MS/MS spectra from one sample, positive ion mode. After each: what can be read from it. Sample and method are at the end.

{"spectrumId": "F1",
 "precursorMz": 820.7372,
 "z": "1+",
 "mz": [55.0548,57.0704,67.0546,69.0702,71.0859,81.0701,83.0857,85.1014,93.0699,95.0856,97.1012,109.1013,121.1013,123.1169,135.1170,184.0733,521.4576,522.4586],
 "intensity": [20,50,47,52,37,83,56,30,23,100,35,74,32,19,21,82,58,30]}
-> Low-mass fragments fit 135.1170 C10H15+, 123.1169 C9H15+, 121.1013 C9H13+, 109.1013 C8H13+, 97.1012 C7H13+, 95.0856 C7H11+, 93.0699 C7H9+, 85.1014 C6H13+, 83.0857 C6H11+, 81.0701 C6H9+, 71.0859 C5H11+, 69.0702 C5H9+, 67.0546 C5H7+. Eluted at 402 s.

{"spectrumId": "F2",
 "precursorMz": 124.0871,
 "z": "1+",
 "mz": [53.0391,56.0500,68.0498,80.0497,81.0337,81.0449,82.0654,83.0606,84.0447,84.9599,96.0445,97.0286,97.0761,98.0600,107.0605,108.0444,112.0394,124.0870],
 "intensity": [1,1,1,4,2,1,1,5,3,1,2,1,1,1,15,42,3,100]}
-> Likely formula C6H9N3 ([M+H]+, ion C6H10N3+). Eluted at 407 s.

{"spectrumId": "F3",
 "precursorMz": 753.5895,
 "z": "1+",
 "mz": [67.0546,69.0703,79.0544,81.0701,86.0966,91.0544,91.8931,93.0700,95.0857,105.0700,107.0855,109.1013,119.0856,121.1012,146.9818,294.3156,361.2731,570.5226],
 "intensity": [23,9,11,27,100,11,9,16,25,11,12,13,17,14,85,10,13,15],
 "ion": ["C5H7+","C5H9+","C6H7+","C6H9+","C5H12N+","C7H7+","","C7H9+","C7H11+","C8H9+","C8H11+","C8H13+","C9H11+","C9H13+","C2H5NaO4P+","C20H40N+","C23H37O3+","C36H69NNaO2+ (loss of C5H14NO4P)"]}
-> Likely the lipid SM 36:1;O2 (C41H83N2O6P, [M+Na]+). This scan alone may not settle the call. Eluted at 401 s.

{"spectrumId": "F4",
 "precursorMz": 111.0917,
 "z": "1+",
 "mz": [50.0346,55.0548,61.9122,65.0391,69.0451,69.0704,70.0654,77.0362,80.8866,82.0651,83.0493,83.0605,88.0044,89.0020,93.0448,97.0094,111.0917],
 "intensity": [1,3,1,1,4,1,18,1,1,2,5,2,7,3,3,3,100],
 "ion": ["","C4H7+ (loss of C2H4N2)","","C5H5+ (loss of CH6N2)","C3H5N2+ (loss of C3H6)","C5H9+ (loss of CH2N2)","C4H8N+ (loss of C2H3N)","","","C5H8N+ (loss of CH3N)","","C4H7N2+ (loss of C2H4)","","","","","C6H11N2+ precursor"]}
-> The ion is C6H11N2+. This scan alone may not settle the call. Eluted at 399 s.

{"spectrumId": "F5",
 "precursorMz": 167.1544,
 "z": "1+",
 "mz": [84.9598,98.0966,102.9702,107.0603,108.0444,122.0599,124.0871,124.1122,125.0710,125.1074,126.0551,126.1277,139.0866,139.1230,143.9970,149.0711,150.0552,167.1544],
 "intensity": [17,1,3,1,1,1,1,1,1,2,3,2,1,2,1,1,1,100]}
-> Ion formula probably C10H19N2+. Possibly formed in the source. Eluted at 387 s.

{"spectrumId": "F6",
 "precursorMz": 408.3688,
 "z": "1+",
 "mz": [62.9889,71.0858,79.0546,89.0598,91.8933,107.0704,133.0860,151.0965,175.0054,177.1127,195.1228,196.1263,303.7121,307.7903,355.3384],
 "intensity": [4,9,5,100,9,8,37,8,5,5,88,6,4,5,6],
 "ion": ["","C5H11+","C6H7+","","","C4H11O3+","","C6H15O4+","","","C8H19O5+","","","",""]}
-> [M+NH4]+ of C22H46O5; a weak lead is 2-[2-[2-(2-tetradecoxyethoxy)ethoxy]ethoxy]ethanol, CCCCCCCCCCCCCCOCCOCCOCCOCCO or something close to it. Likely class: Organooxygen compounds. Eluted at 395 s.
Chance of each structure for C22H46O5 [M+NH4]+: 2-[2-[2-(2-tetradecoxyethoxy)ethoxy]ethoxy]ethanol, CCCCCCCCCCCCCCOCCOCCOCCOCCO: 63% | something else: 37%

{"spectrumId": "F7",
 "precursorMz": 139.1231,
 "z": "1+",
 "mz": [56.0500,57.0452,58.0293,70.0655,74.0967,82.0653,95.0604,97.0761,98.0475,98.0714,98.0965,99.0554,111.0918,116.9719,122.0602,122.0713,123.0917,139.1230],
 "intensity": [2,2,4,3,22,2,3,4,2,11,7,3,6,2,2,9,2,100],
 "ion": ["C3H6N+ (loss of C5H9N)","C2H5N2+ (loss of C6H10)","","C4H8N+ (loss of C4H7N)","C4H12N+ (loss of C4H3N)","C5H8N+ (loss of C3H7N)","C5H7N2+ (loss of C3H8)","C5H9N2+ (loss of C3H6)","","","C6H12N+ (loss of C2H3N)","","C6H11N2+ (loss of C2H4)","","","","C7H11N2+ (loss of CH4)","C8H15N2+ precursor"]}
-> Ion formula probably C8H15N2+. Eluted at 420 s.

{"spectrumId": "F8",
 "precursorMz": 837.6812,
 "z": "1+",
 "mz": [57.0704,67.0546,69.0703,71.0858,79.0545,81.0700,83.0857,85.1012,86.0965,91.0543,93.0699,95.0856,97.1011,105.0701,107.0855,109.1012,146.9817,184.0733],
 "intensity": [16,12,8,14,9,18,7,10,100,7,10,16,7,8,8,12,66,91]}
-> Low-mass fragments fit 109.1012 C8H13+, 107.0855 C8H11+, 105.0701 C8H9+, 97.1011 C7H13+, 95.0856 C7H11+, 93.0699 C7H9+, 91.0543 C7H7+, 86.0965 C5H12N+, 85.1012 C6H13+, 83.0857 C6H11+, 81.0700 C6H9+, 79.0545 C6H7+, 71.0858 C5H11+, 69.0703 C5H9+, 67.0546 C5H7+, 57.0704 C4H9+. Eluted at 390 s.

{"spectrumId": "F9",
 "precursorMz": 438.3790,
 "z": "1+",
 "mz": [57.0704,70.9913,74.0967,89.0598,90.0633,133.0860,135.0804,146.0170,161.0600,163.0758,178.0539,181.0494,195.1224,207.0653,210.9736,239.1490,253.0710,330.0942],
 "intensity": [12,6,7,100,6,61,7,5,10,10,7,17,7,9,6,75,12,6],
 "ion": ["C4H9+","","","","","","C9H11O+","","","","","","C8H19O5+","","","C10H23O6+ (loss of C13H29N)","",""]}
-> Likely formula C23H48O6 ([M+NH4]+, ion C23H52NO6+). Eluted at 413 s.
Chance of each structure for C23H48O6 [M+NH4]+: 2-[2-[2-[2-(2-tridecoxyethoxy)ethoxy]ethoxy]ethoxy]ethanol, CCCCCCCCCCCCCOCCOCCOCCOCCOCCO: 10% | CCCCCCCCCCCC(C)OCCOCCOCCOCCOCCO (in silico): 7% | something else: 83%

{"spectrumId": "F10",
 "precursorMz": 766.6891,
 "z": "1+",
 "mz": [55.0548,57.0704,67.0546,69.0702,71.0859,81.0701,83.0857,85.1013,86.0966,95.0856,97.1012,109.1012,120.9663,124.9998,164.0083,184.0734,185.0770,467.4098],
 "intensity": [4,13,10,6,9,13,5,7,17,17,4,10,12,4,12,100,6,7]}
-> Low-mass fragments fit 109.1012 C8H13+, 95.0856 C7H11+, 86.0966 C5H12N+, 85.1013 C6H13+, 81.0701 C6H9+, 71.0859 C5H11+, 69.0702 C5H9+, 67.0546 C5H7+, 57.0704 C4H9+. Eluted at 380 s.

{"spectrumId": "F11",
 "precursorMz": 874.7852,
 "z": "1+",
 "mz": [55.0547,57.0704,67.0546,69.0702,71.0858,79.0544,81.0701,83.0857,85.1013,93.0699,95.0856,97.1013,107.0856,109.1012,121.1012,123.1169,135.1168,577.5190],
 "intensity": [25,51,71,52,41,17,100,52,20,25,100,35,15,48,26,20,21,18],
 "ion": ["C4H7+","C4H9+","C5H7+","C5H9+","C5H11+","C6H7+","C6H9+","C6H11+","C6H13+","C7H9+","C7H11+","C7H13+","C8H11+","C8H13+","C9H13+","C9H15+","C10H15+","C37H69O4+"]}
-> Ion formula probably C55H104NO6+. Eluted at 427 s.

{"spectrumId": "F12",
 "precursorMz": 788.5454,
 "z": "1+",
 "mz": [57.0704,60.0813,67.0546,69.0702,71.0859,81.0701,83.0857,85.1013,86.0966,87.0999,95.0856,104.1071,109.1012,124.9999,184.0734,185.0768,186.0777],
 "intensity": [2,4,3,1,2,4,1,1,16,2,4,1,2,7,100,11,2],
 "ion": ["","","","","","","","","C5H12N+","","","","","C2H6O4P+","C5H15NO4P+","",""]}
-> Likely the lipid PS 36:2 (C42H78NO10P, [M+H]+). Eluted at 394 s.

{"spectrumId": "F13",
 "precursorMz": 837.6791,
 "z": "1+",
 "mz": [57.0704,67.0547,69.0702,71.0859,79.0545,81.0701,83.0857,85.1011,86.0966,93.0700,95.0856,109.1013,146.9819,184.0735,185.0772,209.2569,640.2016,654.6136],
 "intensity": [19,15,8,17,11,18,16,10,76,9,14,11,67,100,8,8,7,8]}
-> Low-mass fragments fit 109.1013 C8H13+, 95.0856 C7H11+, 93.0700 C7H9+, 86.0966 C5H12N+, 85.1011 C6H13+, 83.0857 C6H11+, 81.0701 C6H9+, 79.0545 C6H7+, 71.0859 C5H11+, 69.0702 C5H9+, 67.0547 C5H7+, 57.0704 C4H9+. Eluted at 416 s.

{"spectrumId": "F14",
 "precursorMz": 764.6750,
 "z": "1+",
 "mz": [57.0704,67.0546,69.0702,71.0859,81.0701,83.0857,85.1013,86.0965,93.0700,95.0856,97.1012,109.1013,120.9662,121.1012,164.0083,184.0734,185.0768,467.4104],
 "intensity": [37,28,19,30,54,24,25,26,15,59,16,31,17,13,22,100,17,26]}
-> Low-mass fragments fit 121.1012 C9H13+, 109.1013 C8H13+, 97.1012 C7H13+, 95.0856 C7H11+, 93.0700 C7H9+, 86.0965 C5H12N+, 85.1013 C6H13+, 83.0857 C6H11+, 81.0701 C6H9+, 71.0859 C5H11+, 69.0702 C5H9+, 67.0546 C5H7+, 57.0704 C4H9+. Eluted at 404 s.

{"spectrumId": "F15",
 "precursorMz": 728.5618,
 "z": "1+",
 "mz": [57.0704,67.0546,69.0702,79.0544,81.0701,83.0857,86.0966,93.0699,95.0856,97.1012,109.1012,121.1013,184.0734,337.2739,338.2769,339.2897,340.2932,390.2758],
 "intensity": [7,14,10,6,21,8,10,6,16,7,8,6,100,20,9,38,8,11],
 "ion": ["C4H9+","C5H7+","C5H9+","C6H7+","C6H9+","C6H11+","C5H12N+","C7H9+","C7H11+","C7H13+","C8H13+","C9H13+","C5H15NO4P+","C21H37O3+","","C21H39O3+","","C24H38O4+•"]}
-> The ion is C41H79NO7P+. This scan alone may not settle the call. Eluted at 398 s.

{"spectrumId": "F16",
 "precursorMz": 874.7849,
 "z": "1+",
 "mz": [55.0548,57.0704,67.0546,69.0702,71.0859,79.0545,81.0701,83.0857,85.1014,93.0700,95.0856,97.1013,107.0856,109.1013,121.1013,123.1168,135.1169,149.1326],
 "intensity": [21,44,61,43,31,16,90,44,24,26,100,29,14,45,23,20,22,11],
 "ion": ["C4H7+","C4H9+","C5H7+","C5H9+","C5H11+","C6H7+","C6H9+","C6H11+","C6H13+","C7H9+","C7H11+","C7H13+","C8H11+","C8H13+","C9H13+","C9H15+","C10H15+","C11H17+"]}
-> Ion formula probably C55H104NO6+. Eluted at 404 s.

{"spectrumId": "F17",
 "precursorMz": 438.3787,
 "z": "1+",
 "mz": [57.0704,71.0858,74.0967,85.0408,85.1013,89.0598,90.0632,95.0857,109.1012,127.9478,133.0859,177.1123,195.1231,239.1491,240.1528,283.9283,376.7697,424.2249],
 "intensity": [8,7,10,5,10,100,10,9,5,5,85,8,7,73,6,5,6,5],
 "ion": ["C4H9+","C5H11+","","","C6H13+","","","C7H11+","C8H13+","","","","C8H19O5+","C10H23O6+ (loss of C13H29N)","","","",""]}
-> Likely formula C23H48O6 ([M+NH4]+, ion C23H52NO6+). Eluted at 424 s.
Chance of each structure for C23H48O6 [M+NH4]+: 2-[2-[2-[2-(2-tridecoxyethoxy)ethoxy]ethoxy]ethoxy]ethanol, CCCCCCCCCCCCCOCCOCCOCCOCCOCCO: 13% | CCCCCCCCCCCC(C)OCCOCCOCCOCCOCCO (in silico): 8% | CCCCCCCC(CCCCC)OCCOCCOCCOCCOCCO: 3% | something else: 76%

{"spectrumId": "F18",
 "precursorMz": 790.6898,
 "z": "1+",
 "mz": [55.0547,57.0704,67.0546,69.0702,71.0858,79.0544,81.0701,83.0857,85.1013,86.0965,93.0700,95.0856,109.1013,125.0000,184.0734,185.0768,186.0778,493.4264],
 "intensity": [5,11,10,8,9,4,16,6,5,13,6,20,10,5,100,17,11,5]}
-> Low-mass fragments fit 109.1013 C8H13+, 95.0856 C7H11+, 93.0700 C7H9+, 86.0965 C5H12N+, 83.0857 C6H11+, 81.0701 C6H9+, 71.0858 C5H11+, 69.0702 C5H9+, 67.0546 C5H7+, 57.0704 C4H9+. Eluted at 419 s.

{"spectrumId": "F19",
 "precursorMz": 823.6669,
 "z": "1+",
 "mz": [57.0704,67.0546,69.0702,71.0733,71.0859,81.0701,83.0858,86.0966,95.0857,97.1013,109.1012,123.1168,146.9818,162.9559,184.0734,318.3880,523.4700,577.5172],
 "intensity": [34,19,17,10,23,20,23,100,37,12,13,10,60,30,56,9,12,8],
 "ion": ["C4H9+","C5H7+","C5H9+","","C5H11+","C6H9+","C6H11+","C5H12N+","C7H11+","C7H13+","C8H13+","C9H15+","C2H5NaO4P+","","","","",""]}
-> A weak lead: SM 41:1;O2, C46H93N2O6P, [M+Na]+. The call may need more than this one scan. Eluted at 410 s.

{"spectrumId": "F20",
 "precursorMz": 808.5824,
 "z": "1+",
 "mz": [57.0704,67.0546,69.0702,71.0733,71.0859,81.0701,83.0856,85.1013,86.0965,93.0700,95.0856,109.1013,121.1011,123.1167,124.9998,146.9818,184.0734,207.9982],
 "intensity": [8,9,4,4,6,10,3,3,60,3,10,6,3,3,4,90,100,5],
 "ion": ["C4H9+","C5H7+","C5H9+","","C5H11+","C6H9+","","","C5H12N+","","C7H11+","C8H13+","","","","C2H5NaO4P+","","C3H8NNaO6P+"]}
-> Ion formula probably C44H84NNaO8P+. Eluted at 422 s.

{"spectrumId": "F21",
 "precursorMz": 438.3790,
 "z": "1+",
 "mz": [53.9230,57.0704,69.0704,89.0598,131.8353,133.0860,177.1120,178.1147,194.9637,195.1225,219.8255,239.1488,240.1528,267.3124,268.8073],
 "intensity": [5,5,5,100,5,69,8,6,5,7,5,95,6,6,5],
 "ion": ["","C4H9+","C5H9+","","","","","","","C8H19O5+","","C10H23O6+ (loss of C13H29N)","","",""]}
-> Likely formula C23H48O6 ([M+NH4]+, ion C23H52NO6+). Likely class: Organooxygen compounds. Eluted at 397 s.
Chance of each structure for C23H48O6 [M+NH4]+: 2-[2-[2-[2-(2-tridecoxyethoxy)ethoxy]ethoxy]ethoxy]ethanol, CCCCCCCCCCCCCOCCOCCOCCOCCOCCO: 13% | CCCCCCCCCCCC(C)OCCOCCOCCOCCOCCO (in silico): 8% | CCCCCCCC(CCCCC)OCCOCCOCCOCCOCCO: 3% | something else: 76%

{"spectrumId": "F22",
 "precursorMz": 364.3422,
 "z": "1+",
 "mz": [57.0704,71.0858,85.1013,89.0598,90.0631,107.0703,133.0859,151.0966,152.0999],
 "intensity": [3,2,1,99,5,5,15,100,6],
 "ion": ["","","","","","C4H11O3+","","C6H15O4+",""]}
-> [M+NH4]+ of C20H42O4; a weak lead is 2-[2-(2-tetradecoxyethoxy)ethoxy]ethanol, CCCCCCCCCCCCCCOCCOCCOCCO or something close to it. Eluted at 384 s.
Chance of each structure for C20H42O4 [M+NH4]+: 2-[2-(2-tetradecoxyethoxy)ethoxy]ethanol, CCCCCCCCCCCCCCOCCOCCOCCO: 60% | something else: 40%

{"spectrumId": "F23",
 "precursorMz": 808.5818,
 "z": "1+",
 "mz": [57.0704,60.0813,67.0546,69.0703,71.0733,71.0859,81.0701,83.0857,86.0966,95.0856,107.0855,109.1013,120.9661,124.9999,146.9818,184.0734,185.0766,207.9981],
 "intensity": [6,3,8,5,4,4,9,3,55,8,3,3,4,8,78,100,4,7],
 "ion": ["C4H9+","","C5H7+","C5H9+","","","C6H9+","","C5H12N+","C7H11+","","","","","C2H5NaO4P+","","","C3H8NNaO6P+"]}
-> Ion formula probably C44H84NNaO8P+. Eluted at 400 s.

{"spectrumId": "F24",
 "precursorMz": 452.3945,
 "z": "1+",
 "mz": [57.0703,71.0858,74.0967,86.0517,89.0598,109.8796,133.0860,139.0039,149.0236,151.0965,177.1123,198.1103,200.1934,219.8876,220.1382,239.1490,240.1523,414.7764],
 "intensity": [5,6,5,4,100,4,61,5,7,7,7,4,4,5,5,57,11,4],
 "ion": ["C4H9+","C5H11+","","","","","","","","C6H15O4+","","","","","","C10H23O6+","",""]}
-> Likely CCCCCCCCCCCCCCOCCOCCOCCOCCOCCO or a close isomer (C24H50O6, [M+NH4]+). Likely class: Organooxygen compounds. Eluted at 399 s.
Chance of each structure for C24H50O6 [M+NH4]+: CCCCCCCCCCCCCCOCCOCCOCCOCCOCCO: 73% | something else: 27%

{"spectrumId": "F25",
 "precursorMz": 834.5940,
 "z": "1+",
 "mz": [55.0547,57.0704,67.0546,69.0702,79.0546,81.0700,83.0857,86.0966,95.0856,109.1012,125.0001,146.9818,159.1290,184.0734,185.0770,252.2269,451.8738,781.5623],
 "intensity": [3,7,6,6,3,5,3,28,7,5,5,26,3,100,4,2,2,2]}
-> Low-mass fragments fit 109.1012 C8H13+, 95.0856 C7H11+, 86.0966 C5H12N+, 69.0702 C5H9+, 67.0546 C5H7+, 57.0704 C4H9+. Eluted at 417 s.

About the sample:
Organism: Homo sapiens
MS platform: Q Exactive
Study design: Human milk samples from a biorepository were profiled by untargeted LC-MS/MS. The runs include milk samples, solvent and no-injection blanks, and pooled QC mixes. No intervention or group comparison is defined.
Run details: material: human milk
Accession: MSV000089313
